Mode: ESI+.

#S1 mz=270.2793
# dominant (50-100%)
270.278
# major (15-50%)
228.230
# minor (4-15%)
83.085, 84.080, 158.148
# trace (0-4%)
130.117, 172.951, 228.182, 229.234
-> Ion formula C17H36NO+; adduct and structure open. A better scan would help confirm this. Eluted at 7.2 min.

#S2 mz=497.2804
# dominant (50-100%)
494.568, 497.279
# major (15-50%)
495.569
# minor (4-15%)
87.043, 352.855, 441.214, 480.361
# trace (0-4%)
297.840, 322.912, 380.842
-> Tentative composition C28H43NaO4P+. Another ion of the same compound would help confirm this. Eluted at 7.2 min.

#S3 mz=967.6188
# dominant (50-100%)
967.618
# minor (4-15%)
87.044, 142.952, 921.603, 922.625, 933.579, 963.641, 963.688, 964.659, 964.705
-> Small ions: 87.044 C4H7O2+. Eluted at 7.3 min.

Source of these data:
MS platform: maXis
This injection: run type: pooled QC
Data set: Danone fermentation study
MassIVE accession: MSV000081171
